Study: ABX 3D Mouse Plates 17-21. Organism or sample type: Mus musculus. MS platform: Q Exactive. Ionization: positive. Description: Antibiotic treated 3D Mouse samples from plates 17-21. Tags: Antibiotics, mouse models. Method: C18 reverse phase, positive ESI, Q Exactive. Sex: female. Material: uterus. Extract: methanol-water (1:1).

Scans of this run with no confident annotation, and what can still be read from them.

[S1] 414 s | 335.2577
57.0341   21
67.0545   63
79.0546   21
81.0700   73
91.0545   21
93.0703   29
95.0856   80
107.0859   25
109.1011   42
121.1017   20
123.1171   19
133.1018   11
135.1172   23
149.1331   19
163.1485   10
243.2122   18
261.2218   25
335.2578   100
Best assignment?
Tentatively the lipid MG 18:3 (C21H36O4, [M+H-H2O]+).
Assigned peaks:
  m/z 335.2578 C21H35O3+ precursor
  m/z 261.2218 C18H29O+ loss of C3H6O2
  m/z 163.1485 C12H19+
  m/z 149.1331 C11H17+
  m/z 135.1172 C10H15+
  m/z 133.1018 C10H13+
  m/z 123.1171 C9H15+
  m/z 121.1017 C9H13+
  m/z 109.1011 C8H13+
  m/z 107.0859 C8H11+
  m/z 95.0856 C7H11+
  m/z 93.0703 C7H9+
  m/z 91.0545 C7H7+
  m/z 81.0700 C6H9+
  m/z 79.0546 C6H7+
  m/z 67.0545 C5H7+
  m/z 57.0341 C3H5O+

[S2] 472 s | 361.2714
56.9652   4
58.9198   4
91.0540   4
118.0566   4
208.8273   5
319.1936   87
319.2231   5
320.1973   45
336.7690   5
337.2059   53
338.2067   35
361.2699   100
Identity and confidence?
Ion formula probably C21H38NaO3+. Another ion of the same compound would help confirm this. Some main peaks are unassigned, so the spectrum may be mixed.

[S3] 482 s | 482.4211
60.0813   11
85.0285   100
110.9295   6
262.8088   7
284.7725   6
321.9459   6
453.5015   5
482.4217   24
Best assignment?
Ion formula probably C29H56NO4+. Class: Fatty Acyls. A better scan would help confirm this.
Assigned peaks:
  m/z 482.4217 C29H56NO4+ precursor
  m/z 85.0285 C4H5O2+
  m/z 60.0813 C3H10N+

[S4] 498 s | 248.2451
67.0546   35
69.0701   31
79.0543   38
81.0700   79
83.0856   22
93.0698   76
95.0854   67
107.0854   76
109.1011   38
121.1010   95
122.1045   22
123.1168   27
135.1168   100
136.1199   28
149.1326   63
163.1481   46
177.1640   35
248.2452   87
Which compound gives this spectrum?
Ion formula probably C18H31+. What was isolated is the M+1 isotope of that ion.

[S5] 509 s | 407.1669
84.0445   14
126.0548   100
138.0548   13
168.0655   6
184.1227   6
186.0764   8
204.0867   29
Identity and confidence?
[M+H-H2O]+ of C16H28N2O11; best candidate, uncertain: NAGOS-2, CC(=O)NC1C(O)OC(CO)C(OC2OC(CO)C(O)C(O)C2NC(C)=O)C1O. Class: Organooxygen compounds.
Assigned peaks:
  m/z 204.0867 C8H14NO5+
  m/z 186.0764 C8H12NO4+
  m/z 168.0655 C8H10NO3+
  m/z 138.0548 C7H8NO2+
  m/z 126.0548 C6H8NO2+
  m/z 84.0445 C4H6NO+
Candidates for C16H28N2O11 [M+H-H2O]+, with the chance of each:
  0.66 NAGOS-2, CC(=O)NC1C(O)OC(CO)C(OC2OC(CO)C(O)C(O)C2NC(C)=O)C1O
  0.07 GlcpNAc-(1->3)-GalpNAc, CC(=O)NC1C(OC2C(O)C(CO)OC(O)C2NC(C)=O)OC(CO)C(O)C1O
  0.03 CC(=O)NC1C(O)OC(COC2OC(CO)C(O)C(O)C2NC(C)=O)C(O)C1O
  0.24 none of these

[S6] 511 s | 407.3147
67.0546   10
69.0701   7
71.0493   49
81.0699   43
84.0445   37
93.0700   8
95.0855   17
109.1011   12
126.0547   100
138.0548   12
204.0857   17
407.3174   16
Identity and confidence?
Ion formula C25H43O4+; adduct and structure open. A better scan would help confirm this. Some main peaks are unassigned, so the spectrum may be mixed.

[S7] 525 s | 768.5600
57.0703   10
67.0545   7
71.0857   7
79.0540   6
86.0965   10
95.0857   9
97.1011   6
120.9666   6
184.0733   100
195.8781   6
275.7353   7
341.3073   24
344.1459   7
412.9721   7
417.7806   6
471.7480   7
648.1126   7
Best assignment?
By mass alone: 97.1011 C7H13+, 95.0857 C7H11+, 86.0965 C5H12N+, 79.0540 C6H7+, 71.0857 C5H11+, 67.0545 C5H7+, 57.0703 C4H9+.

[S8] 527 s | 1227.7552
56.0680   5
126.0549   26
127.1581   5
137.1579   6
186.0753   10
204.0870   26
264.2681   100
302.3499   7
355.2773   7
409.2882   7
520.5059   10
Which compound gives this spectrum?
Tentatively CCCCCCCCCCCCCC=CC(O)C(COC1OC(CO)C(OC2OC(COC3OC(CO)C(O)C(O)C3NC(C)=O)C(O)C(OC3OC(CO)C(O)C(O)C3O)C2O)C(O)C1O)NC(=O)CCCCCCCCCCCCCCC or a related isomer (C60H110N2O23, [M+H]+). Class: Sphingolipids.
Assigned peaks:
  m/z 409.2882 C31H37+
  m/z 264.2681 C18H34N+
  m/z 204.0870 C8H14NO5+
  m/z 186.0753 C8H12NO4+
  m/z 126.0549 C6H8NO2+
Candidates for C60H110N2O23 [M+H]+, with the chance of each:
  0.22 Gb4Cer d18:1/16:0, CCCCCCCCCCCCCC=CC(O)C(COC1OC(CO)C(OC2OC(CO)C(OC3OC(CO)C(O)C(OC4OC(CO)C(O)C(O)C4NC(C)=O)C3O)C(O)C2O)C(O)C1O)NC(=O)CCCCCCCCCCCCCCC
  0.04 iGb4Cer d18:1/16:0, CCCCCCCCCCCCCC=CC(O)C(COC1OC(CO)C(OC2OC(CO)C(O)C(OC3OC(CO)C(O)C(OC4OC(CO)C(O)C(O)C4NC(C)=O)C3O)C2O)C(O)C1O)NC(=O)CCCCCCCCCCCCCCC
  0.04 CCCCCCCCCCCCCC=CC(O)C(COC1OC(CO)C(OC2OC(CO)C(OC3OC(CO)C(O)C(O)C3NC(C)=O)C(OC3OC(CO)C(O)C(O)C3O)C2O)C(O)C1O)NC(=O)CCCCCCCCCCCCCCC
  0.04 CCCCCCCCCCCCCC=CC(O)C(COC1OC(CO)C(OC2OC(COC3OC(CO)C(O)C(O)C3NC(C)=O)C(O)C(OC3OC(CO)C(O)C(O)C3O)C2O)C(O)C1O)NC(=O)CCCCCCCCCCCCCCC
  0.66 none of these

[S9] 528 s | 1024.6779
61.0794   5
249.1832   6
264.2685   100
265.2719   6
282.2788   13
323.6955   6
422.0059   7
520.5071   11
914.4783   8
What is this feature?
Ion C52H98NO18+, likely [M+H]+ of C52H97NO18; structure open. Class: Sphingolipids.
Assigned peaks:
  m/z 282.2788 C18H36NO+
  m/z 264.2685 C18H34N+
Candidates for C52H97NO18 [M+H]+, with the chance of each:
  0.30 CCCCCCCCCCCCCC=CC(O)C(COC1OC(CO)C(OC2OC(CO)C(OC3OC(CO)C(O)C(O)C3O)C(O)C2O)C(O)C1O)NC(=O)CCCCCCCCCCCCCCC
  0.16 iGb3Cer d18:1/16:0, CCCCCCCCCCCCCC=CC(O)C(COC1OC(CO)C(OC2OC(CO)C(O)C(OC3OC(CO)C(O)C(O)C3O)C2O)C(O)C1O)NC(=O)CCCCCCCCCCCCCCC
  0.07 CCCCCCCCCCCCCC=CC(O)C(COC1OC(COC2OC(COC3OC(CO)C(O)C(O)C3O)C(O)C(O)C2O)C(O)C(O)C1O)NC(=O)CCCCCCCCCCCCCCC
  0.47 none of these

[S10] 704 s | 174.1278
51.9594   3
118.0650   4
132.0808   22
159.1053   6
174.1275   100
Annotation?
[M+H]+ of C12H15N; best candidate, uncertain: 2,2,4-Trimethyl-1,2-dihydroquinoline, CC1=CC(C)(C)Nc2ccccc21.
Assigned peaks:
  m/z 174.1275 C12H16N+ precursor
  m/z 132.0808 C9H10N+ loss of C3H6
  m/z 118.0650 C8H8N+ loss of C4H8
Candidates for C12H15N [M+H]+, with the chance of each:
  0.66 2,2,4-Trimethyl-1,2-dihydroquinoline, CC1=CC(C)(C)Nc2ccccc21
  0.34 none of these
